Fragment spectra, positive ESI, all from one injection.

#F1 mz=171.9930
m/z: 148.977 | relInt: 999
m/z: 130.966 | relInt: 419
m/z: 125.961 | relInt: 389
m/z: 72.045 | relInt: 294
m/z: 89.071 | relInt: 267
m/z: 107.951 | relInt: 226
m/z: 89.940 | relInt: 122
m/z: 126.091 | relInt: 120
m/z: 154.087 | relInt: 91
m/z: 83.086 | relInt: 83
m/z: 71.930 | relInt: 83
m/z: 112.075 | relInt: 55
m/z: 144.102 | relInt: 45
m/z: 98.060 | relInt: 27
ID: Reads as iron adduct ion (FeC4H8N2O2+). Confidence 0.90. It comes off at 17.3 min.

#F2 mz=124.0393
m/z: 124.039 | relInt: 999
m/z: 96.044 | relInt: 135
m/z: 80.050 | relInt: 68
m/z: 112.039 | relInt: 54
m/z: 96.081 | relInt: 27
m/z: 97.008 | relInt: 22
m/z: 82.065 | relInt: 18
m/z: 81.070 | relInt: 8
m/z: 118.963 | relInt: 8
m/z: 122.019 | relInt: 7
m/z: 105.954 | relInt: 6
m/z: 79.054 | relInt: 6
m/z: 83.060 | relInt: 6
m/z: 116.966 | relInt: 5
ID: Tentative composition C6H6NO2+. This spectrum alone may not be enough to confirm it. Confidence 0.71. It comes off at 17.3 min.
Peak assignments: m/z 124.039 C6H6NO2+ precursor; m/z 96.044 C5H6NO+; m/z 80.050 C5H6N+
Ranked candidates for C6H5NO2 [M+H]+: nicotinic acid, O=C(O)c1cccnc1, p=0.19; Isonicotinic acid, O=C(O)c1ccncc1, p=0.03; 1,4-dihydrofuro[3,4-b]pyrrol-6-one, O=C1OCc2cc[nH]c21, p=0.03; not listed, p=0.75

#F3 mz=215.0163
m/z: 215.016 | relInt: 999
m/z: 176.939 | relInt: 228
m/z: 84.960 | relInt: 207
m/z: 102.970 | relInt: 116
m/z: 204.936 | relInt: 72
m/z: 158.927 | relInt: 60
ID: Likely inorganic or metal-containing ion. Confidence 0.80. It comes off at 17.3 min.

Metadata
Species: Solanum lycopersicum
Acquired on: Q Exactive
Preparation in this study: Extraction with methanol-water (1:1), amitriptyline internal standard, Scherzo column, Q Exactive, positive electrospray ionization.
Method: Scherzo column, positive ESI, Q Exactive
Time: 1 days post planting
Material: Seedling
Extract: methanol-water (1:1)
Study: Tomato Endophyte Positive Mode
MassIVE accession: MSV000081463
